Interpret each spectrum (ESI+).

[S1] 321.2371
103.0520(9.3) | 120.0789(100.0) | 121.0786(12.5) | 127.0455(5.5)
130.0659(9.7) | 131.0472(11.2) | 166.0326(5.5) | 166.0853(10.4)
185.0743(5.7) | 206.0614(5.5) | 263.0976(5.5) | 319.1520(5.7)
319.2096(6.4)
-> Formula candidates: C15H33N2O5+ (score 0.17, explains 39%). RT 558 s.

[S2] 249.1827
112.0167(4.7) | 115.0539(4.7) "C9H7+ loss of C7H18O2" | 124.0870(4.7) | 130.0462(4.9)
137.0575(28.6) "C8H9O2+ loss of C8H16" | 148.0905(7.4) | 151.0796(4.7) | 161.1071(5.0)
174.1229(5.0) | 177.0913(8.0) | 192.1482(5.5) | 193.1203(100.0) "C12H17O2+ loss of C4H8"
194.1193(8.2) | 203.1566(5.3) | 206.0975(5.2) | 218.1138(5.2)
249.1843(37.2) "C16H25O2+ precursor"
-> Tentative composition C16H25O2+. This scan alone may not settle the call. RT 506 s.
Candidates for C16H24O2 [M+H]+, with the chance of each: 0.12 3',5'-Bis(tert-butyl)-4'-hydroxyacetophenone, CC(=O)c1cc(C(C)(C)C)c(O)c(C(C)(C)C)c1; 0.04 2,2-dimethyl-6-pentyl-3,4-dihydrochromen-5-ol, CCCCCc1ccc2c(c1O)CCC(C)(C)O2; 0.03 2,2,4,5-tetramethyl-8-propyl-3,4-dihydrochromen-7-ol, CCCc1c(O)cc(C)c2c1OC(C)(C)CC2C; 0.81 something else

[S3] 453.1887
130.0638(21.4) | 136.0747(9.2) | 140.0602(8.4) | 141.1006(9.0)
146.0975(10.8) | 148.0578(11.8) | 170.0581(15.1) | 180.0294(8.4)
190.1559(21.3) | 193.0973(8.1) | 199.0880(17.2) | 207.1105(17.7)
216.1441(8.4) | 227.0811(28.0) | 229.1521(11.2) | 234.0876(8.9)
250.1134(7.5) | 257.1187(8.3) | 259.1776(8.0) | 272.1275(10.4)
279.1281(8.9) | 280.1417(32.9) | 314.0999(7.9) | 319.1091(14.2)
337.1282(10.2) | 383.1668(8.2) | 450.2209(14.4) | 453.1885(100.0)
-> Small ions: 130.0638 C9H8N+. RT 437 s.

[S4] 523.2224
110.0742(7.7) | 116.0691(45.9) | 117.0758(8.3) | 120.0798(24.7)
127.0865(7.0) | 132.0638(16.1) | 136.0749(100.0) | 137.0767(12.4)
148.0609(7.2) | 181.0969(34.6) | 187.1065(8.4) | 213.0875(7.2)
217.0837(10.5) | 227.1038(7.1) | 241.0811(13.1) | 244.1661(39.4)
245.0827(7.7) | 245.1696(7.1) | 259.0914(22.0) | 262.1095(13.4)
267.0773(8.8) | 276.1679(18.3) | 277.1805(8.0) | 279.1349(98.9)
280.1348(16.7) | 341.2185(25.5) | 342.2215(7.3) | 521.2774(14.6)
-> Small ions: 136.0749 C8H10NO+, 132.0638 C5H10NO3+, 127.0865 C6H11N2O+, 120.0798 C8H10N+, 116.0691 C5H10NO2+. RT 180 s.

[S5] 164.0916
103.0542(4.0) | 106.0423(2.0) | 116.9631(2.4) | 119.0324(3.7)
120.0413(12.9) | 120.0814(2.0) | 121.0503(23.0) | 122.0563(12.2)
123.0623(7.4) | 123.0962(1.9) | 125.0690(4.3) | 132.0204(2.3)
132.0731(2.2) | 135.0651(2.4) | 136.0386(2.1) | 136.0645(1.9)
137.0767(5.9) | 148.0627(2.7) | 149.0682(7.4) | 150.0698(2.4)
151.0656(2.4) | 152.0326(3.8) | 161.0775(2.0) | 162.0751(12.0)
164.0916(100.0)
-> Losses from the precursor: C2H7N to 119.0324. RT 120 s.

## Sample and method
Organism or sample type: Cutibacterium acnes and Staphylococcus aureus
MS platform: maXis
Material: culture supernatant XAD16 extract
Treatment: coculture
Medium: BHI liquid medium
Method: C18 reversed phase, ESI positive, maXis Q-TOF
Strain: KPA171202 and JE2
Setting: anaerobic culture
Title: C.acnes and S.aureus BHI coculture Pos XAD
